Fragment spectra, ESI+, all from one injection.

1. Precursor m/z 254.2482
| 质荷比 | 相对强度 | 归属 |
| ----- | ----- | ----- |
| 95.086 | 31 | C7H11+ loss of C9H21NO |
| 97.101 | 39 | C7H13+ loss of C9H19NO |
| 107.086 | 46 | C8H11+ loss of C8H21NO |
| 109.101 | 60 | C8H13+ loss of C8H19NO |
| 121.101 | 38 | C9H13+ loss of C7H19NO |
| 135.117 | 47 | C10H15+ loss of C6H17NO |
| 149.133 | 33 |  |
| 191.179 | 34 | C14H23+ loss of C2H9NO |
| 209.190 | 100 | C14H25O+ loss of C2H7N |
| 219.138 | 30 |  |
Assignment: Ion formula probably C16H32NO+. A better scan would help confirm this. Estimated probability 0.61. Eluted at 222 s.
Candidates for C16H28O [M+NH4]+, with the chance of each: 3-methoxy-3,7,11-trimethyldodeca-1,6,10-triene, C=CC(C)(CCC=C(C)CCC=C(C)C)OC, p=0.10 | 1-methoxy-3,7,11-trimethyldodeca-2,6,10-triene, COCC=C(C)CCC=C(C)CCC=C(C)C, p=0.03 | something else, p=0.87

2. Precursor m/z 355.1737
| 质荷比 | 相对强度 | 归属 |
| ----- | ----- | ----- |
| 81.070 | 12 | C6H9+ |
| 85.065 | 14 | C5H9O+ |
| 93.070 | 17 | C7H9+ |
| 107.086 | 11 | C8H11+ |
| 111.081 | 13 | C7H11O+ |
| 135.117 | 16 | C10H15+ |
| 153.091 | 12 | C9H13O2+ |
| 235.131 | 24 |  |
| 295.152 | 35 |  |
| 355.176 | 100 | C18H27O7+ (precursor) |
Assignment: Ion formula probably C18H27O7+. Estimated probability 0.56. Eluted at 227 s.

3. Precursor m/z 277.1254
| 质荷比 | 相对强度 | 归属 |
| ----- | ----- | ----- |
| 79.054 | 8 | C6H7+ loss of C10H14O2S |
| 85.011 | 7 | C4H5S+ loss of C12H16O2 |
| 91.054 | 12 | C7H7+ loss of C9H14O2S |
| 93.070 | 7 | C7H9+ loss of C9H12O2S |
| 105.034 | 100 | C7H5O+ loss of C9H16OS |
| 105.070 | 51 | C8H9+ loss of C8H12O2S |
| 107.086 | 13 | C8H11+ loss of C8H10O2S |
| 133.065 | 8 | C9H9O+ loss of C7H12OS |
| 139.058 | 49 | C8H11S+ loss of C8H10O2 |
| 277.125 | 56 | C16H21O2S+ (precursor) |
Assignment: Likely formula C16H20O2S ([M+H]+, ion C16H21O2S+). Estimated probability 0.72. Eluted at 231 s.

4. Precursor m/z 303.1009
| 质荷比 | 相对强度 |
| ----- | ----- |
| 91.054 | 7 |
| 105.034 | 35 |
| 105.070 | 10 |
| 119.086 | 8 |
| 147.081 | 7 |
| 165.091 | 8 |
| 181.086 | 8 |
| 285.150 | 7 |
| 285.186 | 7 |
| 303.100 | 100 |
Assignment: Ranked ion formulas (unconfirmed): C20H15O3+, score 0.62; C12H19N2O5S+, score 0.25. Under C20H15O3+: fragments: 105.070 C8H9+, 105.034 C7H5O+, 91.054 C7H7+. Eluted at 247 s.

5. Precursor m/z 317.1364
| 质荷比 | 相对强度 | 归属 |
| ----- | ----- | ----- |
| 91.054 | 12 | C7H7+ |
| 105.070 | 80 | C8H9+ |
| 117.070 | 6 | C9H9+ |
| 121.028 | 5 | C7H5O2+ loss of C9H17NaO3 |
| 213.092 | 9 | C14H13O2+ loss of C2H9NaO3 |
| 239.107 | 11 | C16H15O2+ loss of H7NaO3 |
| 245.078 | 7 | C12H14NaO4+ loss of C4H8O |
| 271.206 | 5 |  |
| 299.202 | 4 |  |
| 317.137 | 100 | C16H22NaO5+ (precursor) |
Assignment: Likely formula C16H22O5 ([M+Na]+, ion C16H22NaO5+). Estimated probability 0.84. Eluted at 265 s.

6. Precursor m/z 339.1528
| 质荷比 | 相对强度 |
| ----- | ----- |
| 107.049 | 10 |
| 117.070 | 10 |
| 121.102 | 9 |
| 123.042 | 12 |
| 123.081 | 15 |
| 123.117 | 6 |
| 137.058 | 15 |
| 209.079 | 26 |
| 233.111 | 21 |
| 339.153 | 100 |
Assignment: Low-mass fragments fit 123.117 C9H15+, 123.081 C8H11O+, 121.102 C9H13+, 117.070 C9H9+, 107.049 C7H7O+. Eluted at 272 s.

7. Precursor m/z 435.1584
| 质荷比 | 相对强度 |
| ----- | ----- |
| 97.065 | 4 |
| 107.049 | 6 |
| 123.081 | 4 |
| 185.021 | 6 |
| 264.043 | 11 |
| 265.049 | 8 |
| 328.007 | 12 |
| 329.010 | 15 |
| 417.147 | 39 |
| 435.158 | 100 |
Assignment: Precursor loses H2O to 417.147. Low-mass fragments fit 123.081 C8H11O+, 107.049 C7H7O+, 97.065 C6H9O+. Eluted at 273 s.

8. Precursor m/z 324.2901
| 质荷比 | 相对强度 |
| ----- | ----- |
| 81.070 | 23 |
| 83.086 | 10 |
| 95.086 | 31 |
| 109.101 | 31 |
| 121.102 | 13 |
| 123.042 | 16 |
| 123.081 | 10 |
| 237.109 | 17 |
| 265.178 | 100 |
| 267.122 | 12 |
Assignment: Ion formula C20H38NO2+; adduct and structure open. Much of the strong signal is not assigned to this ion. Eluted at 275 s.

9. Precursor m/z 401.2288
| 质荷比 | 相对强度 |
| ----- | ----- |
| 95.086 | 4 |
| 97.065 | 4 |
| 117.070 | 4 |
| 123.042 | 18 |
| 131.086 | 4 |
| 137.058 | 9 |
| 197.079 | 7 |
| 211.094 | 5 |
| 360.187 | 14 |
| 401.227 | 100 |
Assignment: Low-mass fragments fit 131.086 C10H11+, 117.070 C9H9+, 97.065 C6H9O+, 95.086 C7H11+. Eluted at 277 s.

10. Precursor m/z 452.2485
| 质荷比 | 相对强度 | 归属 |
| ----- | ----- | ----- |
| 79.054 | 17 | C6H7+ |
| 81.070 | 22 | C6H9+ |
| 95.086 | 28 | C7H11+ |
| 97.065 | 54 | C6H9O+ |
| 99.044 | 55 | C5H7O2+ |
| 111.081 | 17 | C7H11O+ |
| 113.060 | 21 | C6H9O2+ |
| 123.081 | 17 | C8H11O+ |
| 311.258 | 100 | C19H35O3+ loss of CH3NO7 |
| 452.248 | 71 | C20H38NO10+ (precursor) |
Assignment: Likely formula C20H34O10 ([M+NH4]+, ion C20H38NO10+). A better scan would help confirm this. Estimated probability 0.71. Eluted at 292 s.

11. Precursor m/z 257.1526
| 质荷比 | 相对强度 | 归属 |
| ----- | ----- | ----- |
| 79.055 | 12 | C6H7+ loss of C11H14O2 |
| 95.086 | 10 | C7H11+ loss of C10H10O2 |
| 105.034 | 100 | C7H5O+ loss of C10H16O |
| 122.060 | 36 |  |
| 123.064 | 23 |  |
| 135.117 | 17 | C10H15+ loss of C7H6O2 |
| 136.120 | 20 |  |
| 197.133 | 9 | C15H17+ loss of C2H4O2 |
| 239.144 | 13 | C17H19O+ loss of H2O |
| 257.152 | 20 | C17H21O2+ (precursor) |
Assignment: Likely formula C17H20O2 ([M+H]+, ion C17H21O2+). Estimated probability 0.84. Eluted at 297 s.

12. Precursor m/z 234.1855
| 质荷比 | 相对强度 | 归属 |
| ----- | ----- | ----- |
| 117.070 | 4 |  |
| 118.073 | 3 |  |
| 122.060 | 100 | C7H8NO+ loss of C8H16 |
| 152.017 | 3 |  |
| 178.123 | 52 | C11H16NO+ loss of C4H8 |
| 206.105 | 3 |  |
| 216.089 | 3 |  |
| 219.113 | 6 |  |
| 234.185 | 20 | C15H24NO+ (precursor) |
Assignment: Likely formula C15H23NO ([M+H]+, ion C15H24NO+). Estimated probability 0.85. Eluted at 299 s.

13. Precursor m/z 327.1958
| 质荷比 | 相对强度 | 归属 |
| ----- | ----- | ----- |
| 81.070 | 21 | C6H9+ |
| 83.086 | 10 | C6H11+ |
| 95.086 | 20 | C7H11+ |
| 97.101 | 12 | C7H13+ |
| 109.101 | 17 | C8H13+ |
| 123.042 | 8 |  |
| 123.117 | 8 | C9H15+ |
| 131.086 | 9 | C10H11+ loss of C11H16O3 |
| 309.297 | 9 |  |
| 327.195 | 100 | C21H27O3+ (precursor) |
Assignment: Ion formula probably C21H27O3+. Estimated probability 0.81. Eluted at 308 s.

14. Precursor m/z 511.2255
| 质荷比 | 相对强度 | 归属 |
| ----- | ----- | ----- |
| 83.049 | 15 | C5H7O+ |
| 91.054 | 24 | C7H7+ |
| 117.070 | 9 | C9H9+ |
| 119.086 | 100 | C9H11+ |
| 175.016 | 7 | C6H8O4P+ |
| 215.047 | 21 | C9H12O4P+ |
| 333.125 | 7 | C18H22O4P+ loss of C11H14O2 |
| 393.146 | 50 | C20H26O6P+ loss of C9H10 |
| 433.178 | 14 | C23H30O6P+ loss of C6H6 |
| 511.224 | 28 | C29H36O6P+ (precursor) |
Assignment: Ion formula probably C29H36O6P+. Estimated probability 0.78. Eluted at 310 s.
Candidates for C29H35O6P [M+H]+, with the chance of each: CC(C)(c1ccccc1)c1ccc(OP2(=O)OCC(CO)(CO)CO2)c(C(C)(C)c2ccccc2)c1 (in silico), p=0.10 | something else, p=0.90

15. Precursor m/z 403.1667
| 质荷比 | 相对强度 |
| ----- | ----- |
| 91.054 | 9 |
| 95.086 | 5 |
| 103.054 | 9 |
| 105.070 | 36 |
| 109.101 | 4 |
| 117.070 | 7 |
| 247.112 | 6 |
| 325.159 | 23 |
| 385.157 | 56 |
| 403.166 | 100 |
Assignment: Precursor loses H2O to 385.157. Ranked ion formulas (unconfirmed): C21H24FN2O5+, score 0.68; C24H23N2O4+, score 0.27. The first would be C21H23FN2O5 as [M+H]+. Under C21H24FN2O5+: fragments: 385.157 C21H22FN2O4+, 117.070 C9H9+, 109.101 C8H13+, 105.070 C8H9+, 103.054 C8H7+, 95.086 C7H11+, 91.054 C7H7+. Eluted at 315 s.

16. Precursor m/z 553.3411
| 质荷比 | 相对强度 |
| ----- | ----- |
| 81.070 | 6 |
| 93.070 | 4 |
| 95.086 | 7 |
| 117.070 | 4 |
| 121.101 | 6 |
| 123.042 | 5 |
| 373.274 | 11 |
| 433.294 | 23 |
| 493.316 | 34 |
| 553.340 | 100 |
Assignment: Low-mass fragments fit 121.101 C9H13+, 117.070 C9H9+, 95.086 C7H11+, 93.070 C7H9+, 81.070 C6H9+. Eluted at 318 s.

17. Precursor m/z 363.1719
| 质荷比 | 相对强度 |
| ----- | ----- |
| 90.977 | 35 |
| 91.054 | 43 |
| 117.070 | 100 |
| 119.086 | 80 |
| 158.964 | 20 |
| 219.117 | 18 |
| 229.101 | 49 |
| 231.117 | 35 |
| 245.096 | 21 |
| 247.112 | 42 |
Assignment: Ranked ion formulas (unconfirmed): C20H28O4P+, score 0.80; C22H23N2O3+, score 0.10. The first would be C20H27O4P as [M+H]+. Under C20H28O4P+: peaks explained: 247.112 C18H15O+, 245.096 C18H13O+, 231.117 C18H15+, 229.101 C18H13+, 219.117 C17H15+, 119.086 C9H11+, 117.070 C9H9+, 91.054 C7H7+. Eluted at 320 s.

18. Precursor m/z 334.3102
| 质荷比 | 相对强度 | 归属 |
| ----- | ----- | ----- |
| 81.070 | 15 | C6H9+ |
| 83.086 | 33 | C6H11+ |
| 95.086 | 17 | C7H11+ |
| 100.112 | 59 | C6H14N+ |
| 107.049 | 24 | C7H7O+ |
| 108.052 | 11 |  |
| 109.101 | 11 | C8H13+ |
| 227.064 | 49 |  |
| 228.067 | 93 |  |
| 334.311 | 100 | C22H40NO+ (precursor) |
Assignment: Ion formula C22H40NO+; adduct and structure open. Estimated probability 0.91. Eluted at 321 s.

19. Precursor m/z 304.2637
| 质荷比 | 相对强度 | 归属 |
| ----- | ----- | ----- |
| 93.070 | 5 | C7H9+ |
| 105.070 | 4 | C8H9+ loss of C12H25NO |
| 109.065 | 2 | C7H9O+ loss of C13H25N |
| 113.060 | 3 |  |
| 121.101 | 2 | C9H13+ loss of C11H21NO |
| 122.060 | 10 | C7H8NO+ loss of C13H26 |
| 123.081 | 2 | C8H11O+ loss of C12H23N |
| 128.107 | 5 | C7H14NO+ loss of C13H20 |
| 136.076 | 10 | C8H10NO+ loss of C12H24 |
| 304.264 | 100 | C20H34NO+ (precursor) |
Assignment: Ion formula probably C20H34NO+. Estimated probability 0.73. Eluted at 334 s.

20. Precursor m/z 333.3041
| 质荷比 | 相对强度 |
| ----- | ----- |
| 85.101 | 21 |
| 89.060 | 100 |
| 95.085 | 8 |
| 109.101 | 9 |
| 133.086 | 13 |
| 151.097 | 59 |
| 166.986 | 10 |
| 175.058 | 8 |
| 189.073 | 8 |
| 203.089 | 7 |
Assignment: Low-mass fragments fit 133.086 C6H13O3+, 109.101 C8H13+, 95.085 C7H11+, 89.060 C4H9O2+, 85.101 C6H13+. Possible markers: 89.060 (polyethylene glycol unit). Eluted at 337 s.

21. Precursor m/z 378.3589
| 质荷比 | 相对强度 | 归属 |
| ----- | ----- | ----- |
| 85.101 | 100 | C6H13+ |
| 89.060 | 18 |  |
| 97.065 | 18 | C6H9O+ |
| 99.044 | 16 | C5H7O2+ |
| 99.117 | 14 | C7H15+ |
| 100.112 | 9 |  |
| 117.091 | 19 | C6H13O2+ |
| 227.237 | 11 |  |
| 285.278 | 12 | C18H37O2+ loss of C3H11NO2 |
| 337.330 | 16 |  |
Assignment: [M+NH4]+ of C21H44O4; a weak lead is 1-[1-(1-dodecoxypropan-2-yloxy)propan-2-yloxy]propan-2-ol, CCCCCCCCCCCCOCC(C)OCC(C)OCC(C)O or something close to it. Estimated probability 0.51. Eluted at 351 s.
Candidates for C21H44O4 [M+NH4]+, with the chance of each: 1-[1-(1-dodecoxypropan-2-yloxy)propan-2-yloxy]propan-2-ol, CCCCCCCCCCCCOCC(C)OCC(C)OCC(C)O, p=0.51 | 2-[2-(2-pentadecoxyethoxy)ethoxy]ethanol, CCCCCCCCCCCCCCCOCCOCCOCCO, p=0.05 | 2-[2-(2-dodecoxypropoxy)propoxy]propan-1-ol, CCCCCCCCCCCCOC(C)COC(C)COC(C)CO, p=0.03 | something else, p=0.41

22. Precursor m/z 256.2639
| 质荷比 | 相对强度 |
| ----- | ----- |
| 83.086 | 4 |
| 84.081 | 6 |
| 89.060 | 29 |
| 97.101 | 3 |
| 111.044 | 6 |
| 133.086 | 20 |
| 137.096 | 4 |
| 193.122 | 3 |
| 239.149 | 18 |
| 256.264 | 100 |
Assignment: Low-mass fragments fit 97.101 C7H13+, 84.081 C5H10N+, 83.086 C6H11+. Possible markers: 84.081 (lysine or pipecolate immonium). Eluted at 354 s.

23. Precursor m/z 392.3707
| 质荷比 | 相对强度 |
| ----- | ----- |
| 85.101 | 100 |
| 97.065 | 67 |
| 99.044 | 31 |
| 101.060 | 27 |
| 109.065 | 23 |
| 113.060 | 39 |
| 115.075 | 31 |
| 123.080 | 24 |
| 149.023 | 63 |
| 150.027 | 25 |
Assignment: Low-mass fragments fit 97.065 C6H9O+, 85.101 C6H13+. Eluted at 358 s.

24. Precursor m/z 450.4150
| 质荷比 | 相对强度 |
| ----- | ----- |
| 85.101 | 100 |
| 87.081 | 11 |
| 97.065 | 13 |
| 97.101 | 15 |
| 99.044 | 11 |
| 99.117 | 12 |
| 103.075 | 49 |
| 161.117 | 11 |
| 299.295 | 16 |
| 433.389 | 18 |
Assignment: Precursor loses NH3 to 433.389. Low-mass fragments fit 161.117 C8H17O3+, 103.075 C5H11O2+, 99.117 C7H15+, 99.044 C5H7O2+, 97.101 C7H13+, 97.065 C6H9O+, 87.081 C5H11O+, 85.101 C6H13+. Eluted at 364 s.

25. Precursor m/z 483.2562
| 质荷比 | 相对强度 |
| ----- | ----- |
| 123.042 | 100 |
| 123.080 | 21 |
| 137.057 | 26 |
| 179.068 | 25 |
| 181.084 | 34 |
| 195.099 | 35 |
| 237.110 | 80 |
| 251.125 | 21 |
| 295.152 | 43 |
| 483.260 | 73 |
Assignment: Ranked ion formulas (unconfirmed): C23H40NaO9+, score 0.24. Eluted at 430 s.

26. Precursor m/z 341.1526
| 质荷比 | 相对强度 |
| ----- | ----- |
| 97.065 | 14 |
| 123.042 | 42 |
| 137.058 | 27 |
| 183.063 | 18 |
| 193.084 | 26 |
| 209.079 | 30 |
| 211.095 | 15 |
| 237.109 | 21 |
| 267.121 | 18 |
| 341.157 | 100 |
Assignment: Unknown. Eluted at 438 s.

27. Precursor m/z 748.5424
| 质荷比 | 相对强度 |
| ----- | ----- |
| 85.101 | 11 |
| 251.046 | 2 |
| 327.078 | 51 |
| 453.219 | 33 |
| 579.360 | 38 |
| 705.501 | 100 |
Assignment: Low-mass fragments fit 85.101 C6H13+. Ranked ion formulas (unconfirmed): C47H75NO4P+, score 0.09. Eluted at 441 s.

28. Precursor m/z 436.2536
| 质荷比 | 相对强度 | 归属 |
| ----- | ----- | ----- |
| 93.070 | 13 | C7H9+ |
| 95.086 | 23 | C7H11+ |
| 97.065 | 81 | C6H9O+ |
| 99.044 | 100 | C5H7O2+ |
| 101.060 | 27 | C5H9O2+ |
| 109.065 | 15 | C7H9O+ |
| 111.081 | 27 | C7H11O+ |
| 113.060 | 45 | C6H9O2+ |
| 123.080 | 41 | C8H11O+ |
| 157.086 | 14 | C8H13O3+ |
Assignment: Likely formula C20H34O9 ([M+NH4]+, ion C20H38NO9+). Estimated probability 0.86. Eluted at 457 s.

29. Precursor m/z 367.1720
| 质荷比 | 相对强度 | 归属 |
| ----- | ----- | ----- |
| 123.042 | 80 | C5H8NaO2+ |
| 137.057 | 70 | C6H10NaO2+ |
| 179.068 | 43 | C8H12NaO3+ loss of C9H16O4 |
| 193.084 | 24 | C9H14NaO3+ loss of C8H14O4 |
| 195.099 | 17 | C9H16NaO3+ loss of C8H12O4 |
| 237.110 | 100 | C11H18NaO4+ loss of C6H10O3 |
| 293.137 | 20 | C14H22NaO5+ loss of C3H6O2 |
| 309.131 | 16 | C14H22NaO6+ loss of C3H6O |
| 309.168 | 22 | C15H26NaO5+ loss of C2H2O2 |
| 367.172 | 100 | C17H28NaO7+ (precursor) |
Assignment: Likely formula C17H28O7 ([M+Na]+, ion C17H28NaO7+). Estimated probability 0.85. Eluted at 458 s.

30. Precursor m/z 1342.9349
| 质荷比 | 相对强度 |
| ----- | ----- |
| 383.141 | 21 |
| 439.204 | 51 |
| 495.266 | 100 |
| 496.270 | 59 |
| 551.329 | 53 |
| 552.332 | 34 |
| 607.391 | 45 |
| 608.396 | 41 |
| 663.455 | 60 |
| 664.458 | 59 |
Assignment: Ion formula C84H130NO8P2+; adduct and structure open. Another ion of the same compound would help confirm this. Much of the strong signal is not assigned to this ion. Eluted at 462 s.

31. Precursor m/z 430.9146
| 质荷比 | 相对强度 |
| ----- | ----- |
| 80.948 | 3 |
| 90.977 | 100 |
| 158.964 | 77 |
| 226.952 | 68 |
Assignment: Reads as salt cluster ion (C6H6O12Na7+). Estimated probability 0.84. Eluted at 469 s.

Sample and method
Species: Marinobacter
Mass spectrometer: Q Exactive
Preparation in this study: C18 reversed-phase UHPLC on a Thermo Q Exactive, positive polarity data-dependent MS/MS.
Title: Bacterial inhibitory zone exp 20190118
MassIVE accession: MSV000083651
